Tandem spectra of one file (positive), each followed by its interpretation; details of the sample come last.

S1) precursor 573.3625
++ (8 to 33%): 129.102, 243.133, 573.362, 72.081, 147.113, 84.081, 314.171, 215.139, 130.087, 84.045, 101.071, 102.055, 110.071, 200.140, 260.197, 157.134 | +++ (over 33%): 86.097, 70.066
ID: By mass alone: 157.134 C8H17N2O+, 147.113 C6H15N2O2+, 130.087 C6H12NO2+, 110.071 C5H8N3+, 102.055 C4H8NO2+, 101.071 C4H9N2O+, 86.097 C5H12N+, 84.081 C5H10N+, 84.045 C4H6NO+, 72.081 C4H10N+, 70.066 C4H8N+. Commonly read as 86.097 (leucine or isoleucine immonium), 84.081 (lysine or pipecolate immonium), 84.045 (glutamate or glutamine fragment), though other structures fit. No confident formula. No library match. Observed at 2.3 min.

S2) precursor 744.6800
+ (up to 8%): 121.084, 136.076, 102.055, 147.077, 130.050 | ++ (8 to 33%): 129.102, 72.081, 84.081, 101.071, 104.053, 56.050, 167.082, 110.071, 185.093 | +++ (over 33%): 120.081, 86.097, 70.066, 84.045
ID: By mass alone: 167.082 C8H11N2O2+, 147.077 C5H11N2O3+, 136.076 C8H10NO+, 130.050 C5H8NO3+, 120.081 C8H10N+, 110.071 C5H8N3+, 102.055 C4H8NO2+, 101.071 C4H9N2O+, 86.097 C5H12N+, 84.081 C5H10N+, 84.045 C4H6NO+, 72.081 C4H10N+, 70.066 C4H8N+, 56.050 C3H6N+. Commonly read as 120.081 (phenylalanine immonium), 86.097 (leucine or isoleucine immonium), 84.081 (lysine or pipecolate immonium), though other structures fit. Formula candidates: C43H90N3O6+ (score 0.13, explains 96%). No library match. Observed at 4.2 min.

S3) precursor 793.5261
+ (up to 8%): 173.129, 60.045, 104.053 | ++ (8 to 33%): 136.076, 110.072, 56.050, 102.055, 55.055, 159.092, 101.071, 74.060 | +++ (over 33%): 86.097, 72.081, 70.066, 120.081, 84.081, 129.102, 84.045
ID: By mass alone: 173.129 C8H17N2O2+, 159.092 C10H11N2+, 136.076 C8H10NO+, 120.081 C8H10N+, 110.072 C5H8N3+, 102.055 C4H8NO2+, 101.071 C4H9N2O+, 86.097 C5H12N+, 84.081 C5H10N+, 84.045 C4H6NO+, 74.060 C3H8NO+, 72.081 C4H10N+, 70.066 C4H8N+, 60.045 C2H6NO+, 56.050 C3H6N+, 55.055 C4H7+. Commonly read as 136.076 (tyrosine immonium), 120.081 (phenylalanine immonium), 110.072 (histidine immonium), though other structures fit. No confident formula. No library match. Observed at 4.8 min.

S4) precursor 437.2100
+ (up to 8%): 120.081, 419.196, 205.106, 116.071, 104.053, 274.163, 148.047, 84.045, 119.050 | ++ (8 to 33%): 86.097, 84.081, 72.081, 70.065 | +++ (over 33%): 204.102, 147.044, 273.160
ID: C25H29N2O5+; most likely C25H28N2O5 as [M+H]+. No structure assigned. Observed at 3.6 min.
Assigned peaks: 273.160 C16H21N2O2+ loss of C9H8O3; 204.102 C12H14NO2+; 147.044 C9H7O2+; 120.081 C8H10N+; 86.097 C5H12N+; 84.081 C5H10N+; 72.081 C4H10N+; 70.065 C4H8N+

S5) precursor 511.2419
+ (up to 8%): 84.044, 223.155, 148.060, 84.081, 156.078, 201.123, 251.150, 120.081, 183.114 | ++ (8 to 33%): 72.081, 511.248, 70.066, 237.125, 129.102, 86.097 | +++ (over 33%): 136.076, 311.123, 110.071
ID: By mass alone: 136.076 C8H10NO+, 120.081 C8H10N+, 110.071 C5H8N3+, 86.097 C5H12N+, 84.081 C5H10N+, 84.044 C4H6NO+, 72.081 C4H10N+, 70.066 C4H8N+. Commonly read as 136.076 (tyrosine immonium), 110.071 (histidine immonium), 70.066 (proline immonium), though other structures fit. No confident formula. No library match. Observed at 0.7 min.

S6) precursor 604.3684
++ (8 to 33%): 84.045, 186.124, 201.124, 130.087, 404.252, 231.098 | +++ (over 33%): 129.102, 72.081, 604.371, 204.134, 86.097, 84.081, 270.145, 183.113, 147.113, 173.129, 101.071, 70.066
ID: By mass alone: 173.129 C8H17N2O2+, 147.113 C6H15N2O2+, 130.087 C6H12NO2+, 101.071 C4H9N2O+, 86.097 C5H12N+, 84.081 C5H10N+, 84.045 C4H6NO+, 72.081 C4H10N+, 70.066 C4H8N+. Commonly read as 86.097 (leucine or isoleucine immonium), 84.081 (lysine or pipecolate immonium), 84.045 (glutamate or glutamine fragment), though other structures fit. No confident formula. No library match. Observed at 0.5 min.

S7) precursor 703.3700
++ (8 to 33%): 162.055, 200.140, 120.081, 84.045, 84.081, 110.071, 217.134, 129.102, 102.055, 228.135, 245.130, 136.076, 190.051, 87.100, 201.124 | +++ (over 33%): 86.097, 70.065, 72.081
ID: By mass alone: 136.076 C8H10NO+, 120.081 C8H10N+, 110.071 C5H8N3+, 102.055 C4H8NO2+, 86.097 C5H12N+, 84.081 C5H10N+, 84.045 C4H6NO+, 72.081 C4H10N+, 70.065 C4H8N+. Commonly read as 120.081 (phenylalanine immonium), 110.071 (histidine immonium), 86.097 (leucine or isoleucine immonium), though other structures fit. No confident formula. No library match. Observed at 3.3 min.

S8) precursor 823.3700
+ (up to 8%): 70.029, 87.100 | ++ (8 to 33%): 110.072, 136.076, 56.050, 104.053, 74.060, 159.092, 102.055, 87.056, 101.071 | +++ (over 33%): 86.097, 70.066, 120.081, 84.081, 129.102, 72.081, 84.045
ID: By mass alone: 159.092 C10H11N2+, 136.076 C8H10NO+, 120.081 C8H10N+, 110.072 C5H8N3+, 102.055 C4H8NO2+, 101.071 C4H9N2O+, 87.056 C3H7N2O+, 86.097 C5H12N+, 84.081 C5H10N+, 84.045 C4H6NO+, 74.060 C3H8NO+, 72.081 C4H10N+, 70.066 C4H8N+, 56.050 C3H6N+. Commonly read as 136.076 (tyrosine immonium), 120.081 (phenylalanine immonium), 110.072 (histidine immonium), though other structures fit. No confident formula. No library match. Observed at 4.3 min.

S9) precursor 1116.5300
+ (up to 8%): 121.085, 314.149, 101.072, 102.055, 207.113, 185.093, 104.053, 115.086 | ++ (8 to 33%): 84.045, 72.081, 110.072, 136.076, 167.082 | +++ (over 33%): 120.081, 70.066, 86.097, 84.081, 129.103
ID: By mass alone: 167.082 C8H11N2O2+, 136.076 C8H10NO+, 120.081 C8H10N+, 110.072 C5H8N3+, 102.055 C4H8NO2+, 101.072 C4H9N2O+, 86.097 C5H12N+, 84.081 C5H10N+, 84.045 C4H6NO+, 72.081 C4H10N+, 70.066 C4H8N+. Commonly read as 120.081 (phenylalanine immonium), 110.072 (histidine immonium), 86.097 (leucine or isoleucine immonium), though other structures fit. No confident formula. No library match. Observed at 4.3 min.

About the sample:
Source: Mus musculus
Instrument: Q Exactive
Sample: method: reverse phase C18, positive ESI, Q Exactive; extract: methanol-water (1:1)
Title: ABX 3D Mouse Plates 1-16
Tags: 3DMouse
MassIVE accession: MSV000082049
